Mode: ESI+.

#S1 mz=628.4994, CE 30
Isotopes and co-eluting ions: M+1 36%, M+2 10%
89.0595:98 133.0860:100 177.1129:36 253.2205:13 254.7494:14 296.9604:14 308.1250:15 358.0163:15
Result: Tentatively CCCCCCCCCCCCCCOCCOCCOCCOCCOCCOCCOCCOCCOCCO or a related isomer (C32H66O10, [M+NH4]+). RT = 22.0 min.
Peak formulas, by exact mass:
- 89.0595 = C4H9O2+
- 133.0860 = C6H13O3+
Chance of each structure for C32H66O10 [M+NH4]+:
- CCCCCCCCCCCCCCOCCOCCOCCOCCOCCOCCOCCOCCOCCO (0.63)
- not listed (0.37)

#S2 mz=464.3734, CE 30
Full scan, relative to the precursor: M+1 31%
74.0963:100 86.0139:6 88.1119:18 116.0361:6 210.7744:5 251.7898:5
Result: Best ion formula, uncertain: C28H50NO4+. RT = 22.0 min.
Peak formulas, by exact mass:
- 74.0963 = C4H12N+
- 88.1119 = C5H14N+

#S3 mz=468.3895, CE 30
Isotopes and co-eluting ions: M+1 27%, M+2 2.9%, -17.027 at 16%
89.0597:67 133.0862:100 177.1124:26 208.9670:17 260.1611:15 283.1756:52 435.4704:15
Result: Ion C24H54NO7+, likely [M+NH4]+ of C24H50O7; structure open. Likely class: Organooxygen compounds. RT = 22.0 min.
Peak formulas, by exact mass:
- 283.1756 = C12H27O7+ loss of C12H27N
Chance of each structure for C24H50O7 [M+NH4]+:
- Hexaethylene glycol monododecyl ether, CCCCCCCCCCCCOCCOCCOCCOCCOCCOCCO (0.15)
- CCCCCCCCCCC(C)OCCOCCOCCOCCOCCOCCO (in silico) (0.05)
- CCCCCCCC(CCCC)OCCOCCOCCOCCOCCOCCO (0.04)
- not listed (0.76)

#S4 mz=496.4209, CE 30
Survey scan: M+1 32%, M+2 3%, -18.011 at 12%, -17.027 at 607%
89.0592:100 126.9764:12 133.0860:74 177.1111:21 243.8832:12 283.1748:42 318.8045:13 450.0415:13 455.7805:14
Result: Ion C26H58NO7+, likely [M+NH4]+ of C26H54O7; structure open. RT = 22.0 min.
Peak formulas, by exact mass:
- 283.1748 = C12H27O7+
Chance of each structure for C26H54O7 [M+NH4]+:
- 3,6,9,12,15,18-Hexaoxadotriacontan-1-ol, CCCCCCCCCCCCCCOCCOCCOCCOCCOCCOCCO (0.30)
- CCCCCCCCCCCCC(C)OCCOCCOCCOCCOCCOCCO (in silico) (0.07)
- not listed (0.63)

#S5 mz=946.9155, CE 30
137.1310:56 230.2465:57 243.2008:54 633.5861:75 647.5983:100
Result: Best ion formula, uncertain: C61H120NO5+. A better scan would help confirm this. The spectrum may be mixed. RT = 22.0 min

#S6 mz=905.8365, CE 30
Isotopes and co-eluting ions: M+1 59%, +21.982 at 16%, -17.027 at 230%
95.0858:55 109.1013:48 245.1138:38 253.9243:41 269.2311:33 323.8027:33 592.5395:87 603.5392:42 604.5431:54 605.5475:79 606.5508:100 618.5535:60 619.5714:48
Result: Composition C57H110NO6+; not identified further. What was isolated is the M+1 isotope of that ion. RT = 22.0 min

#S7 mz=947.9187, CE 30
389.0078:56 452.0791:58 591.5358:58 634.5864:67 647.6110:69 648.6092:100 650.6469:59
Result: Best ion formula, uncertain: C61H120NO5+. What was isolated is the M+1 isotope of that ion. RT = 22.0 min

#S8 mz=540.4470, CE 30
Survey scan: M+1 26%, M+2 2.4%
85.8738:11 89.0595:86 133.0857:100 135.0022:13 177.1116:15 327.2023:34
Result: Tentatively CCCCCCCCCCCCCCOCCOCCOCCOCCOCCOCCOCCO or a related isomer (C28H58O8, [M+NH4]+). Likely class: Organooxygen compounds. RT = 22.0 min.
Chance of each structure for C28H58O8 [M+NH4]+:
- CCCCCCCCCCCCCCOCCOCCOCCOCCOCCOCCOCCO (0.60)
- not listed (0.40)

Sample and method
Organism: Caenorhabditis elegans
Instrument: Thermo Orbitrap ID-X Tribrid
Study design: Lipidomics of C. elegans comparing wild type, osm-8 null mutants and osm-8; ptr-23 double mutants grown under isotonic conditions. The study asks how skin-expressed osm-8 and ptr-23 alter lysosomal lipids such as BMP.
Material: whole worms (day 1 adults)
Medium: NGM plates with OP50, 51 mM NaCl
Time: day 1 adult
Genotype: wild type
Method: positive mode lipidomics, C18
Dataset: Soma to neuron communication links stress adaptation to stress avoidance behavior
